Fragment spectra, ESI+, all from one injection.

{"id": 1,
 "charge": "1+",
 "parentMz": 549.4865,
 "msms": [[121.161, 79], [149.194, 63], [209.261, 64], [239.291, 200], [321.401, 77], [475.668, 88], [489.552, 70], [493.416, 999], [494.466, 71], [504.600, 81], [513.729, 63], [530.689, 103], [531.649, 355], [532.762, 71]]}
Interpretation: Composition C35H65O4+; not identified further. This scan alone may not settle the call. Observed at 2790 s.

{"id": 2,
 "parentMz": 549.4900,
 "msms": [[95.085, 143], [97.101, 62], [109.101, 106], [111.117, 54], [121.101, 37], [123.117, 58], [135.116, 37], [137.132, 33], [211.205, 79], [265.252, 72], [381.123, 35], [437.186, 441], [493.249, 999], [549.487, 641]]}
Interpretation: Best ion formula, uncertain: C35H65O4+. Much of the strong signal is not assigned to this ion. Observed at 2667 s.

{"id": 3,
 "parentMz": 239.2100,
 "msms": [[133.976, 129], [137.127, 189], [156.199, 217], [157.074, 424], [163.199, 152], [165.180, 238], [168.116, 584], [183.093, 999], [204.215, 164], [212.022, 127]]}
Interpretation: Composition C14H27N2O+; not identified further. This scan alone may not settle the call. Much of the strong signal is not assigned to this ion. Observed at 2730 s.

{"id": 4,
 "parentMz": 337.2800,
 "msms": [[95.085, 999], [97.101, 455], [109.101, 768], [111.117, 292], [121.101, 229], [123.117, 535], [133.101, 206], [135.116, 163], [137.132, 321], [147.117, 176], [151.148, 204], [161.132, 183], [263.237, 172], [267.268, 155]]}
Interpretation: Fragments with one fitting formula: 137.132 C10H17+, 135.116 C10H15+, 133.101 C10H13+, 123.117 C9H15+, 121.101 C9H13+, 111.117 C8H15+, 109.101 C8H13+, 97.101 C7H13+, 95.085 C7H11+. Observed at 2761 s.

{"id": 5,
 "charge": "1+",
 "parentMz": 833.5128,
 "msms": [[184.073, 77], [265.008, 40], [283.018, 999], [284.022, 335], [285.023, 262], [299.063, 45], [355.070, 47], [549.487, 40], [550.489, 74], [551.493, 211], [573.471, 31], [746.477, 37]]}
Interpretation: Best ion formula, uncertain: C41H79NaO13P+. Observed at 2692 s.
Peak assignments: m/z 283.018 C6H13NaO9P+ | m/z 265.008 C6H11NaO8P+

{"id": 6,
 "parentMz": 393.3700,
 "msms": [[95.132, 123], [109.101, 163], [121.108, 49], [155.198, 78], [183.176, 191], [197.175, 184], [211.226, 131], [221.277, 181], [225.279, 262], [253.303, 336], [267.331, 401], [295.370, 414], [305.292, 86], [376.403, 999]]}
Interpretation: Best ion formula, uncertain: C26H49O2+. This scan alone may not settle the call. Much of the strong signal is not assigned to this ion. Observed at 2734 s.

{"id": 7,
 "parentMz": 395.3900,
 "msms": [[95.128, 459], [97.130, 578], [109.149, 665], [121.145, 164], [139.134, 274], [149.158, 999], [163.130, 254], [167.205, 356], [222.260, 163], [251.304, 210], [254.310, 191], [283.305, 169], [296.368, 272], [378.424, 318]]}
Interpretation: Composition C26H51O2+; not identified further. This scan alone may not settle the call. Much of the strong signal is not assigned to this ion. Observed at 2787 s.

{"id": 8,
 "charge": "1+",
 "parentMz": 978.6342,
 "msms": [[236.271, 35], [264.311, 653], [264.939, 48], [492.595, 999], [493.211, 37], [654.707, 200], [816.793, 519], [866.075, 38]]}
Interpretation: Composition C50H92NO17+; not identified further. This scan alone may not settle the call. Much of the strong signal is not assigned to this ion. Observed at 2670 s.

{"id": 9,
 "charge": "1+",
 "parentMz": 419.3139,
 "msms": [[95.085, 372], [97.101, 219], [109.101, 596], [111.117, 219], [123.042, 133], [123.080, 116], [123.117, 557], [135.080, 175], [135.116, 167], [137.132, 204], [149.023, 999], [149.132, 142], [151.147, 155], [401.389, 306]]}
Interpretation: Best ion formula, uncertain: C26H43O4+. Observed at 2658 s.
Peak assignments: m/z 151.147 C11H19+ | m/z 149.132 C11H17+ | m/z 149.023 C8H5O3+ | m/z 137.132 C10H17+ | m/z 135.116 C10H15+ | m/z 135.080 C9H11O+ | m/z 123.117 C9H15+ | m/z 123.080 C8H11O+ | m/z 111.117 C8H15+ | m/z 109.101 C8H13+ | m/z 97.101 C7H13+ | m/z 95.085 C7H11+

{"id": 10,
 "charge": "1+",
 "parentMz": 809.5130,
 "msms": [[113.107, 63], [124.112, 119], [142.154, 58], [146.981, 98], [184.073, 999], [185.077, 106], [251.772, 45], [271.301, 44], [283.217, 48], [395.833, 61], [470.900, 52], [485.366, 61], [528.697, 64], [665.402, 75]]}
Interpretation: Fragments with one fitting formula: 124.112 C8H14N+, 113.107 C6H13N2+. Observed at 2783 s.

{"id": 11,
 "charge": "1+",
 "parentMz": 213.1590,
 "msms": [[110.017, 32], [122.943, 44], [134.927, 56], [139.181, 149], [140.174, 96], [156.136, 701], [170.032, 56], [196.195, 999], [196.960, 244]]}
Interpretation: Best ion formula, uncertain: C11H21N2O2+. Much of the strong signal is not assigned to this ion. Observed at 2681 s.

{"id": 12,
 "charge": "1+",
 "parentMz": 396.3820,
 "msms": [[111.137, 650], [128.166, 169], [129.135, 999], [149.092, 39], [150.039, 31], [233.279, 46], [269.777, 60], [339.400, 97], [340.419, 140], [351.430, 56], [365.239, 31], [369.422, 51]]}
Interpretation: Best ion formula, uncertain: C25H50NO2+. This scan alone may not settle the call. Much of the strong signal is not assigned to this ion. Observed at 2673 s.

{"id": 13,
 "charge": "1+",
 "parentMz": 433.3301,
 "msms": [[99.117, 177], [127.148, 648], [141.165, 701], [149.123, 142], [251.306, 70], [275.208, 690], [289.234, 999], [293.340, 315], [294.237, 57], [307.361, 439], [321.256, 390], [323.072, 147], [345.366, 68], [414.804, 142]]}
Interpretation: Best ion formula, uncertain: C27H45O4+. Much of the strong signal is not assigned to this ion. Observed at 2654 s.

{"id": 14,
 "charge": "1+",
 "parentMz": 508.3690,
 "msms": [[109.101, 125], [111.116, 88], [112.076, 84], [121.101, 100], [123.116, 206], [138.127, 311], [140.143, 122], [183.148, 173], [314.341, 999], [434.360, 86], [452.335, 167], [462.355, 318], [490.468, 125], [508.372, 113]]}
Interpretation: Fragments with one fitting formula: 140.143 C9H18N+, 138.127 C9H16N+, 123.116 C9H15+, 121.101 C9H13+, 111.116 C8H15+, 109.101 C8H13+. Observed at 2704 s.

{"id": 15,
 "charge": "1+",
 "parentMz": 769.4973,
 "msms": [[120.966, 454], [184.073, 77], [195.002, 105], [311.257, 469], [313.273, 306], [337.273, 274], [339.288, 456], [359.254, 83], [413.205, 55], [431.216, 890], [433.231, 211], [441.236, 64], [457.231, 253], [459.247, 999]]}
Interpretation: Best ion formula, uncertain: C40H75NaO10P+. Observed at 2706 s.
Peak assignments: m/z 359.254 C21H36NaO3+ | m/z 313.273 C19H37O3+ | m/z 195.002 C3H9NaO6P+

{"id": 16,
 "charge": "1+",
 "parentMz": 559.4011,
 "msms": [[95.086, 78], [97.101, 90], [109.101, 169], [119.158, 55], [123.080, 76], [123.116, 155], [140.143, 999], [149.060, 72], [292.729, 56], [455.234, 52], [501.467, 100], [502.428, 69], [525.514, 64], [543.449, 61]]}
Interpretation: Fragments with one fitting formula: 140.143 C9H18N+, 123.116 C9H15+, 109.101 C8H13+, 97.101 C7H13+, 95.086 C7H11+. Observed at 2766 s.

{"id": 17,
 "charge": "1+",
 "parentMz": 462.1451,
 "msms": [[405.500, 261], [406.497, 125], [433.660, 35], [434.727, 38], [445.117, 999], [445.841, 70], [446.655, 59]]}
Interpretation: [M+Na]+ of C22H30ClNO4S; best candidate, uncertain: Cc1cc(Cl)ccc1S(=O)(=O)NCC1C2CCC(CC2)C1C=CCCCC(=O)O. This scan alone may not settle the call. Observed at 2682 s.
Peak assignments: m/z 445.117 C22H27ClNaO4S+
Chance of each structure for C22H30ClNO4S [M+Na]+: 0.62 Cc1cc(Cl)ccc1S(=O)(=O)NCC1C2CCC(CC2)C1C=CCCCC(=O)O | 0.38 other

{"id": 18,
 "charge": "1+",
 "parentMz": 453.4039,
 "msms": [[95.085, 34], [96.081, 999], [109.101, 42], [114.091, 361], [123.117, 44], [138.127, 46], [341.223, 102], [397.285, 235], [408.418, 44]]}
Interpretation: Tentative formulas, best first: C27H53N2O3+ (score 0.28, explains 69%). Fragments with one fitting formula: 96.081 C6H10N+. Observed at 2755 s.

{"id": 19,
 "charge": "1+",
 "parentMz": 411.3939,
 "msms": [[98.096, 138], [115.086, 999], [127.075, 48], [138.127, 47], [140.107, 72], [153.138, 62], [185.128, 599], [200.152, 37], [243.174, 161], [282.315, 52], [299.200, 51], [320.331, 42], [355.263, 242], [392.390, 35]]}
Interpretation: Tentative formulas, best first: C25H51N2O2+ (score 0.17, explains 75%). Fragments with one fitting formula: 153.138 C9H17N2+, 115.086 C5H11N2O+, 98.096 C6H12N+. Observed at 2714 s.

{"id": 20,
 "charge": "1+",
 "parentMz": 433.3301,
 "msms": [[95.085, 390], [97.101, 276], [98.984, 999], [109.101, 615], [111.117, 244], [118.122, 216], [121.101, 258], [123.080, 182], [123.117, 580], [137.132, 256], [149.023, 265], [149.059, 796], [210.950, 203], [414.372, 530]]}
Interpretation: Best ion formula, uncertain: C27H45O4+. This scan alone may not settle the call. Observed at 2729 s.
Peak assignments: m/z 149.059 C9H9O2+ | m/z 149.023 C8H5O3+ | m/z 137.132 C10H17+ | m/z 123.117 C9H15+ | m/z 123.080 C8H11O+ | m/z 121.101 C9H13+ | m/z 111.117 C8H15+ | m/z 109.101 C8H13+ | m/z 97.101 C7H13+ | m/z 95.085 C7H11+

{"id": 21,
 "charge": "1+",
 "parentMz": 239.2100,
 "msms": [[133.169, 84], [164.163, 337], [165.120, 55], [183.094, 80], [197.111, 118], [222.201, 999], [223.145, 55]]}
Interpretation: Composition C14H27N2O+; not identified further. This scan alone may not settle the call. Much of the strong signal is not assigned to this ion. Observed at 2656 s.

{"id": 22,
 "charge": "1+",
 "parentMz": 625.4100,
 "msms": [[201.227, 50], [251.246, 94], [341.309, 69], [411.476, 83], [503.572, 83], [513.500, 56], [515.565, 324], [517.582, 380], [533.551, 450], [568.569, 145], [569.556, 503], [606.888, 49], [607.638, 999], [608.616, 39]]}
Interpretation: Best ion formula, uncertain: C38H57O7+. This ion alone may not settle the call. Much of the strong signal is not assigned to this ion. Observed at 2726 s.

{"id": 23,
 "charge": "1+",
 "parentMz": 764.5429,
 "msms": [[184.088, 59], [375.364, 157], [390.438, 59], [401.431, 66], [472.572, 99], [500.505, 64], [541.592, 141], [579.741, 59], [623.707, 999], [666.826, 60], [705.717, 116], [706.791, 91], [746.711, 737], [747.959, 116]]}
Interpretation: Best ion formula, uncertain: C40H79NO10P+. Much of the strong signal is not assigned to this ion. Observed at 2686 s.

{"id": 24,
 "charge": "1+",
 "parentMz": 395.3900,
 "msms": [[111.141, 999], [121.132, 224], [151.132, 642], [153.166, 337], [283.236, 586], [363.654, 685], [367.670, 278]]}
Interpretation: Composition C26H51O2+; not identified further. This scan alone may not settle the call. Much of the strong signal is not assigned to this ion. Observed at 2694 s.

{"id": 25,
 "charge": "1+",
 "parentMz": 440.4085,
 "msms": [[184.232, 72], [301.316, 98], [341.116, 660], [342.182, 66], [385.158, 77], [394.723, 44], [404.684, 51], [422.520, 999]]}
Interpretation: Composition C27H54NO3+; not identified further. This scan alone may not settle the call. Much of the strong signal is not assigned to this ion. Observed at 2733 s.

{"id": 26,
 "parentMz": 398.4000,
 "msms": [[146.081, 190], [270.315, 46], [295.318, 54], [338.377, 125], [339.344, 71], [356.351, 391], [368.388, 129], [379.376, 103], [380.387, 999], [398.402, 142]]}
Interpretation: Best ion formula, uncertain: C25H52NO2+. Observed at 2644 s.
Peak assignments: m/z 398.402 precursor | m/z 380.387 C25H50NO+ | m/z 368.388 C24H50NO+ | m/z 356.351 C22H46NO2+ | m/z 338.377 C23H48N+ | m/z 270.315 C18H40N+

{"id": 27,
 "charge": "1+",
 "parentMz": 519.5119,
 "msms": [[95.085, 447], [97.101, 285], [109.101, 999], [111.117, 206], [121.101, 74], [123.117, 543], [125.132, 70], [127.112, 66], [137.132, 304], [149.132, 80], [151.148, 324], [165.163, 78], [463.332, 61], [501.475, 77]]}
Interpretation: Tentative formulas, best first: C35H67O2+ (score 0.74, explains 93%). If C35H67O2+: assigned ions: 165.163 C12H21+, 151.148 C11H19+, 149.132 C11H17+, 137.132 C10H17+, 127.112 C8H15O+, 125.132 C9H17+, 123.117 C9H15+, 121.101 C9H13+, 111.117 C8H15+, 109.101 C8H13+, 97.101 C7H13+, 95.085 C7H11+. Observed at 2744 s.

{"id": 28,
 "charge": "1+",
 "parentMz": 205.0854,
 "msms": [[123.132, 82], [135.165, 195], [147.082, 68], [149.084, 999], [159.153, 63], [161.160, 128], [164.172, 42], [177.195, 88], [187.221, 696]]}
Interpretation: Best ion formula, uncertain: C12H13O3+. This scan alone may not settle the call. Much of the strong signal is not assigned to this ion. Observed at 2749 s.

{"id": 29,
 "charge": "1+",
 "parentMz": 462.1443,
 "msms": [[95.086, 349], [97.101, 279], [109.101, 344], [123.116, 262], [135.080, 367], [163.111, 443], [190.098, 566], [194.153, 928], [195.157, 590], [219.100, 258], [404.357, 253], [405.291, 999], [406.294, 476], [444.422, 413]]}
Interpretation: Fragments with one fitting formula: 123.116 C9H15+, 109.101 C8H13+, 97.101 C7H13+, 95.086 C7H11+. Observed at 2773 s.

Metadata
Organism: Homo sapiens
Instrument: LTQ Orbitrap Velos
Study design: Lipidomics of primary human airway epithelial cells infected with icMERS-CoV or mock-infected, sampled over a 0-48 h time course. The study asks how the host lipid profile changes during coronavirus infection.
Sample metadata: material: primary human airway epithelial cells; treatment: icMERS-CoV infection; method: lipidomics LC-MS/MS positive mode, HSS T3 column, LTQ Orbitrap Velos; time: 24 h
Dataset: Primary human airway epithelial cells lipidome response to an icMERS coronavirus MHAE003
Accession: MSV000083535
